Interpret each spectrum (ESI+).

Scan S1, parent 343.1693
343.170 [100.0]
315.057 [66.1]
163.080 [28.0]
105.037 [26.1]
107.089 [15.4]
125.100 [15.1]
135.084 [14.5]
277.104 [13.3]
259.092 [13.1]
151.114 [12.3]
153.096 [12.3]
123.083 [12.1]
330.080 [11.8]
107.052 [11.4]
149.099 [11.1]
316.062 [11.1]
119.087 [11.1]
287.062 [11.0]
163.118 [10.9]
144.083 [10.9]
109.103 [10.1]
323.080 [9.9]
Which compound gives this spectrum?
Low-mass fragments fit 109.103 C8H13+. No formula scored well. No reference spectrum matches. Eluted at 3.9 min.

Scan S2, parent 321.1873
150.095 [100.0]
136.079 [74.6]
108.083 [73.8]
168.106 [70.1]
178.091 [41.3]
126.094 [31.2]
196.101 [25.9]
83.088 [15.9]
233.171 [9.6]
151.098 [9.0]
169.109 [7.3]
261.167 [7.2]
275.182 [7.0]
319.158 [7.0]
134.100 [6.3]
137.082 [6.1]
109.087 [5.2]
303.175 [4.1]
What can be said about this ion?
Low-mass fragments fit 126.094 C7H12NO+, 108.083 C7H10N+, 83.088 C6H11+. No formula scored well. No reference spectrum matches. Eluted at 3.9 min.

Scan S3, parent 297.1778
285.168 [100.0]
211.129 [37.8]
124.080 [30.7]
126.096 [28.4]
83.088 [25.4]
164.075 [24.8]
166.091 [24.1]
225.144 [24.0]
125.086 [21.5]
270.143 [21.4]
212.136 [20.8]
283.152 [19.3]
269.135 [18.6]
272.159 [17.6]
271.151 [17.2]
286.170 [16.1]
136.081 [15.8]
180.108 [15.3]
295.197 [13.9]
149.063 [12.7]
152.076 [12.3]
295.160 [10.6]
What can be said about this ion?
Low-mass fragments fit 83.088 C6H11+. No formula scored well. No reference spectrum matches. Eluted at 4.1 min.

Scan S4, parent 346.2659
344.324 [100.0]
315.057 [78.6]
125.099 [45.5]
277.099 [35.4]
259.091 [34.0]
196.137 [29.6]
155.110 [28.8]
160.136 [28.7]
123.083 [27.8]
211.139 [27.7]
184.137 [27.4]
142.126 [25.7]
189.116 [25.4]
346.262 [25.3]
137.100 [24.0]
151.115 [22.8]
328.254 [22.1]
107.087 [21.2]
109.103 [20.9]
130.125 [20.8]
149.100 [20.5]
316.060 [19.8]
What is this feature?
Low-mass fragments fit 160.136 C8H18NO2+, 125.099 C8H13O+, 123.083 C8H11O+, 109.103 C8H13+, 107.087 C8H11+. No formula scored well. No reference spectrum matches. Eluted at 3.9 min.

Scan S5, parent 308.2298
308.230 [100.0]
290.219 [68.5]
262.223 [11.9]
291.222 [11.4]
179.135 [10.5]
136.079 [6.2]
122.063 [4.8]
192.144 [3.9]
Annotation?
Neutral losses: H2O to 290.219. No formula scored well. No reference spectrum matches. Eluted at 4.2 min.

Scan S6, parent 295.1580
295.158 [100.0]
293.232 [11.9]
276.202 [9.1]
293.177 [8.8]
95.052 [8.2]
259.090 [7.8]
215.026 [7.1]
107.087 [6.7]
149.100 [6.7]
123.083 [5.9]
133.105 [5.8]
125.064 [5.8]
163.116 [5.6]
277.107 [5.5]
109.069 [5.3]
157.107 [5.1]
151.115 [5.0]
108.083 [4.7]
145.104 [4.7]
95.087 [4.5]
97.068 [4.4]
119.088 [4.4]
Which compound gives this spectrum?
Ion formula probably C16H23O5+. A better scan would help confirm this. Eluted at 4.0 min.

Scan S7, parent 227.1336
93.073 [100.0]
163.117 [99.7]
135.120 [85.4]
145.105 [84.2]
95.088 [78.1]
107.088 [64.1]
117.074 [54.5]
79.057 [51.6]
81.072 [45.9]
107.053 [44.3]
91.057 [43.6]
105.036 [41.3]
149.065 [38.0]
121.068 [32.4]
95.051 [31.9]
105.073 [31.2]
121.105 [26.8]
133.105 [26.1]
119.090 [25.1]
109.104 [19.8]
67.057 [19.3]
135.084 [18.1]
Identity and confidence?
Neutral losses: CH2O2 + H2O to 163.117. Low-mass fragments fit 135.120 C10H15+, 109.104 C8H13+, 107.088 C8H11+, 95.088 C7H11+, 93.073 C7H9+, 81.072 C6H9+, 67.057 C5H7+. No formula scored well. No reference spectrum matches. Eluted at 4.1 min.

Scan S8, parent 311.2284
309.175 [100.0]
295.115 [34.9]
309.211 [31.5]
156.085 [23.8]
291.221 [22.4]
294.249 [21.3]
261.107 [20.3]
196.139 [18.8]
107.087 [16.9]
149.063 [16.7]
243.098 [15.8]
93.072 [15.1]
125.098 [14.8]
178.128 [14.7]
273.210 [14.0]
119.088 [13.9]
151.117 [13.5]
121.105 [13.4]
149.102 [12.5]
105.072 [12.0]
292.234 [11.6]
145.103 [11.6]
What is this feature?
Low-mass fragments fit 107.087 C8H11+, 93.072 C7H9+. No formula scored well. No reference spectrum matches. Eluted at 4.0 min.

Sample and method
Species: Homo sapiens
Mass spectrometer: impact
Extract: methanol-water (1:1)
Clinical group: type 1 diabetes
Material: feces
Method: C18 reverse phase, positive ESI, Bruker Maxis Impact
Dataset: SEED Grants - - Fecal
